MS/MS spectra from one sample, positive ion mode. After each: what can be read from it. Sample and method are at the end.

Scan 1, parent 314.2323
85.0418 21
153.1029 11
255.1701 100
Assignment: Best ion formula, uncertain: C17H32NO4+. This scan alone may not settle the call. Some main peaks are unassigned, so the spectrum may be mixed. Retention time: 3.1 min.

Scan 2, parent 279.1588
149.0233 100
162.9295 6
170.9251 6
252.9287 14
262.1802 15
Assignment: Likely formula C16H22O4 ([M+H]+, ion C16H23O4+). Likely class: Benzene and substituted derivatives. This scan alone may not settle the call. Estimated probability 0.91. Retention time: 3.1 min.
Fragment ions: 149.0233: C8H5O3+ loss of C8H18O
Candidates for C16H22O4 [M+H]+, with the chance of each: Dibutyl phthalate, CCCCOC(=O)c1ccccc1C(=O)OCCCC 30% | Diisobutyl phthalate, CC(C)COC(=O)c1ccccc1C(=O)OCC(C)C 10% | MEHP, CCCCC(CC)COC(=O)c1ccccc1C(=O)O 7% | Octyl hydrogen phthalate, CCCCCCCCOC(=O)c1ccccc1C(=O)O 5% | other 48%

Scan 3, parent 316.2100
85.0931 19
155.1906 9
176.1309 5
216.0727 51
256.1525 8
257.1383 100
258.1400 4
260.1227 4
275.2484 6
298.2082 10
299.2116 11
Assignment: Best ion formula, uncertain: C16H30NO5+. This scan alone may not settle the call. Estimated probability 0.76. Retention time: 3.2 min.
Fragment ions: 257.1383: C13H21O5+ loss of C3H9N

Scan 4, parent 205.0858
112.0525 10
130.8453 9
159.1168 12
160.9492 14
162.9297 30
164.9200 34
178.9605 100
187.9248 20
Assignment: Reads as inorganic or metal-containing ion. Estimated probability 0.80. Retention time: 3.4 min.

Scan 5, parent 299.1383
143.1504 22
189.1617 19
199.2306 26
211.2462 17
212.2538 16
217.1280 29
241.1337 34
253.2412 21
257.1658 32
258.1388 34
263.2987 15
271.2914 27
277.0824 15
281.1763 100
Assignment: Best ion formula, uncertain: C17H19N2O3+. This scan alone may not settle the call. Some main peaks are unassigned, so the spectrum may be mixed. Retention time: 3.5 min.

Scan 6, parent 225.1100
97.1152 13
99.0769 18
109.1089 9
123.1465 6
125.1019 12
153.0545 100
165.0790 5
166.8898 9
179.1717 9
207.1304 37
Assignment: Best ion formula, uncertain: C12H17O4+. This scan alone may not settle the call. Estimated probability 0.73. Retention time: 3.6 min.
Fragment ions: 153.0545: C8H9O3+ loss of C4H8O

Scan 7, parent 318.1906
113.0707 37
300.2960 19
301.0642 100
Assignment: Best ion formula, uncertain: C15H28NO6+. This scan alone may not settle the call. Some main peaks are unassigned, so the spectrum may be mixed. Retention time: 3.6 min.

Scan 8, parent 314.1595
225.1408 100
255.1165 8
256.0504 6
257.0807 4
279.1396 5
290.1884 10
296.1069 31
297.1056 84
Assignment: Best ion formula, uncertain: C15H24NO6+. This scan alone may not settle the call. Some main peaks are unassigned, so the spectrum may be mixed. Retention time: 3.7 min.

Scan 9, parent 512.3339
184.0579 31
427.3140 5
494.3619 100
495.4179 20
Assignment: Ion formula C24H51NO8P+; adduct and structure open. This scan alone may not settle the call. Some main peaks are unassigned, so the spectrum may be mixed. Retention time: 3.7 min.

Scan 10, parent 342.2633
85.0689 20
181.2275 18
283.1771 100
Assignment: Best ion formula, uncertain: C19H36NO4+. This scan alone may not settle the call. Retention time: 3.8 min.

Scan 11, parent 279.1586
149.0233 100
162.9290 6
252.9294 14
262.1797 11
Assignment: Likely formula C16H22O4 ([M+H]+, ion C16H23O4+). Likely class: Benzene and substituted derivatives. This scan alone may not settle the call. Estimated probability 0.91. Retention time: 3.8 min.
Fragment ions: 149.0233: C8H5O3+ loss of C8H18O
Candidates for C16H22O4 [M+H]+, with the chance of each: Dibutyl phthalate, CCCCOC(=O)c1ccccc1C(=O)OCCCC 30% | Diisobutyl phthalate, CC(C)COC(=O)c1ccccc1C(=O)OCC(C)C 10% | MEHP, CCCCC(CC)COC(=O)c1ccccc1C(=O)O 7% | Octyl hydrogen phthalate, CCCCCCCCOC(=O)c1ccccc1C(=O)O 5% | other 48%

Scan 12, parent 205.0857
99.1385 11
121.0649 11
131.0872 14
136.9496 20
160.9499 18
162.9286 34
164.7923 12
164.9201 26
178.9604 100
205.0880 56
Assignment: Reads as inorganic or metal-containing ion. Estimated probability 0.80. Retention time: 3.9 min.

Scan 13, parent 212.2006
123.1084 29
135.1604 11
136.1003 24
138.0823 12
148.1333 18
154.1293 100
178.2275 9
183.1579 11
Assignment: Best ion formula, uncertain: C13H26NO+. Some main peaks are unassigned, so the spectrum may be mixed. Retention time: 4.2 min.

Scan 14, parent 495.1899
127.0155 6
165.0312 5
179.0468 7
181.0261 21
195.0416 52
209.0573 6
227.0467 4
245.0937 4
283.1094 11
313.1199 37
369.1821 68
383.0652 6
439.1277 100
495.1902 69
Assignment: Losses from the precursor: C4H8 to 439.1277. Formula candidates: C21H37O9P2+ (score 0.61, explains 98%). The first would be C21H36O9P2 as [M+H]+. Under C21H37O9P2+: fragments: 439.1277 C17H29O9P2+, 383.0652 C13H21O9P2+, 369.1821 C19H30O5P+, 313.1199 C15H22O5P+, 283.1094 C14H20O4P+, 245.0937 C11H18O4P+, 227.0467 C10H12O4P+, 209.0573 C7H14O5P+, 195.0416 C6H12O5P+, 181.0261 C5H10O5P+, 179.0468 C6H12O4P+, 165.0312 C5H10O4P+, 127.0155 C2H8O4P+. Retention time: 4.5 min.

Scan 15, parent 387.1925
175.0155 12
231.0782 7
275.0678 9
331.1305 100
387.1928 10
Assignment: Best ion formula, uncertain: C22H23N6O+. Possibly formed in the source. Estimated probability 0.69. Retention time: 4.6 min.
Fragment ions: 387.1928: precursor | 331.1305: C18H15N6O+ loss of C4H8

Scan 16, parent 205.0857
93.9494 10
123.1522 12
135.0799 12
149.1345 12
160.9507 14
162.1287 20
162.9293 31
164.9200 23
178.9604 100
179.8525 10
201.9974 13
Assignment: Reads as inorganic or metal-containing ion. Estimated probability 0.80. Retention time: 4.6 min.

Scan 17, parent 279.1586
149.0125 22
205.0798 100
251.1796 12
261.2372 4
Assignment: Ion formula C16H23O4+; adduct and structure open. This scan alone may not settle the call. Some main peaks are unassigned, so the spectrum may be mixed. Retention time: 4.7 min.

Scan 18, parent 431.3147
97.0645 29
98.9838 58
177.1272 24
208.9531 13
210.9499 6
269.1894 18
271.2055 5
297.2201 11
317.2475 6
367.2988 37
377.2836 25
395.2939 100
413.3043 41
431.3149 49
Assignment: Likely CC(CCCC(C)C1CCC2C3C(O)CC4=CC(=O)CCC4(C)C3CCC12C)C(=O)O (C27H42O4, [M+H]+). Likely class: Steroids and steroid derivatives. Estimated probability 0.86. Retention time: 4.7 min.
Fragment ions: 431.3149: precursor | 413.3043: C27H41O3+ loss of H2O | 395.2939: C27H39O2+ loss of 2 H2O | 377.2836: C27H37O+ loss of 3 H2O | 367.2988: C26H39O+ loss of CH2O2 + H2O | 317.2475: C21H33O2+ (*C(C)C1CCC2C3C(O)CC4=CC(=O)CCC4(C)C3CCC12C) | 297.2201: C21H29O+ loss of C6H14O3 | 271.2055: C19H27O+ loss of C8H16O3 | 269.1894: C19H25O+ loss of C8H18O3 | 177.1272: C12H17O+ | 97.0645: C6H9O+
Candidates for C27H42O4 [M+H]+, with the chance of each: CC(CCCC(C)C1CCC2C3C(O)CC4=CC(=O)CCC4(C)C3CCC12C)C(=O)O 86% | CC(CCCC(C)C1C(O)CC2C3CC=C4CC(=O)CCC4(C)C3CCC21C)C(=O)O 3% | other 11%

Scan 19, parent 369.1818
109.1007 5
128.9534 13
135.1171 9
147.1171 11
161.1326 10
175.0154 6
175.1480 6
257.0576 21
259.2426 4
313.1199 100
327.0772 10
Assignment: Losses from the precursor: C4H8 to 313.1199. Small ions: 161.1326 C12H17+, 147.1171 C11H15+, 135.1171 C10H15+, 109.1007 C8H13+. Formula candidates: C19H30O5P+ (score 0.50, explains 71%). Retention time: 4.9 min.

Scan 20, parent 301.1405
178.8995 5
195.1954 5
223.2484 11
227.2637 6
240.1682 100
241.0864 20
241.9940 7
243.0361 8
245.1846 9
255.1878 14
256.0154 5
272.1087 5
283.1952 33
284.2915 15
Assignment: Ion formula C16H22NaO4+; adduct and structure open. Another ion of the same compound would help confirm this. Some main peaks are unassigned, so the spectrum may be mixed. Retention time: 4.9 min.

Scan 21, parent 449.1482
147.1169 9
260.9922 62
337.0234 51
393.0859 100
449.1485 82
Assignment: Losses from the precursor: C4H8 to 393.0859. Small ions: 147.1169 C11H15+. Formula candidates: C19H31O8P2+ (score 0.15, explains 86%). Retention time: 5.0 min.

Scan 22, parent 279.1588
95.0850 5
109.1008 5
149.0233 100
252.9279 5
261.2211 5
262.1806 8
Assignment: Likely formula C16H22O4 ([M+H]+, ion C16H23O4+). Likely class: Benzene and substituted derivatives. Estimated probability 0.96. Retention time: 5.1 min.
Fragment ions: 149.0233: C8H5O3+ loss of C8H18O | 109.1008: C8H13+ loss of C8H10O4 | 95.0850: C7H11+ loss of C9H12O4
Candidates for C16H22O4 [M+H]+, with the chance of each: Dibutyl phthalate, CCCCOC(=O)c1ccccc1C(=O)OCCCC 30% | Diisobutyl phthalate, CC(C)COC(=O)c1ccccc1C(=O)OCC(C)C 7% | MEHP, CCCCC(CC)COC(=O)c1ccccc1C(=O)O 5% | other 58%

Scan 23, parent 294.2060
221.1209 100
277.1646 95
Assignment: Best ion formula, uncertain: C17H28NO3+. This scan alone may not settle the call. Some main peaks are unassigned, so the spectrum may be mixed. Retention time: 5.2 min.

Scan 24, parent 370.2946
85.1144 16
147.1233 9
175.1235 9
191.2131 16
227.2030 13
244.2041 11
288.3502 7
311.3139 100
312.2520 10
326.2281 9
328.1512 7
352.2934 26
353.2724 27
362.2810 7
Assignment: Best ion formula, uncertain: C21H40NO4+. This scan alone may not settle the call. Some main peaks are unassigned, so the spectrum may be mixed. Retention time: 5.2 min.

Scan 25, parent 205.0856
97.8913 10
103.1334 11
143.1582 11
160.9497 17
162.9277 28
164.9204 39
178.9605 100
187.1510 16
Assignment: Reads as inorganic or metal-containing ion. Estimated probability 0.80. Retention time: 5.4 min.

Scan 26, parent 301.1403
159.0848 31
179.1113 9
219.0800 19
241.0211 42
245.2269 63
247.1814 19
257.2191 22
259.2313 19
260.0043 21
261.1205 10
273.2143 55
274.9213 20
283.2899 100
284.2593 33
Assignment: Ion formula C16H22NaO4+; adduct and structure open. Another ion of the same compound would help confirm this. Some main peaks are unassigned, so the spectrum may be mixed. Retention time: 5.5 min.

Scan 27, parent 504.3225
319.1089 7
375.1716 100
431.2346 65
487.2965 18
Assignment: Best ion formula, uncertain: C29H47NO4P+. Estimated probability 0.59. Retention time: 5.6 min.
Fragment ions: 487.2965: C29H44O4P+ loss of NH3 | 431.2346: C25H36O4P+ loss of C4H11N | 375.1716: C21H28O4P+ loss of C8H19N | 319.1089: C17H20O4P+ loss of C12H27N
Candidates for C29H43O4P [M+NH4]+, with the chance of each: CC(C)(C)c1cc2c(c(C(C)(C)C)c1)OP(=O)(O)Oc1c(cc(C(C)(C)C)cc1C(C)(C)C)C2 47% | other 53%

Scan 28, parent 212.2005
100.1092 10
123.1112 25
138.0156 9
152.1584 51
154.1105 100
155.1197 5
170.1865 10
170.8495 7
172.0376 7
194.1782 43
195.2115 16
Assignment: Best ion formula, uncertain: C13H26NO+. This scan alone may not settle the call. Some main peaks are unassigned, so the spectrum may be mixed. Retention time: 5.6 min.

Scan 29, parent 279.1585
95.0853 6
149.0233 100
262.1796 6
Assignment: Tentatively Dibutyl phthalate, CCCCOC(=O)c1ccccc1C(=O)OCCCC or a related isomer (C16H22O4, [M+H]+). Likely class: Benzene and substituted derivatives. Estimated probability 0.51. Retention time: 5.7 min.
Fragment ions: 149.0233: C8H5O3+ loss of C8H18O | 95.0853: C7H11+ loss of C9H12O4
Candidates for C16H22O4 [M+H]+, with the chance of each: Dibutyl phthalate, CCCCOC(=O)c1ccccc1C(=O)OCCCC 51% | Diisobutyl phthalate, CC(C)COC(=O)c1ccccc1C(=O)OCC(C)C 7% | MEHP, CCCCC(CC)COC(=O)c1ccccc1C(=O)O 5% | other 37%

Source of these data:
Organism or sample type: Homo sapiens
Mass spectrometer: LTQ Velos ETD
Method: LC-MS/MS lipidomics positive mode
Clinical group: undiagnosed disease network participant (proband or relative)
Material: blood plasma
Project: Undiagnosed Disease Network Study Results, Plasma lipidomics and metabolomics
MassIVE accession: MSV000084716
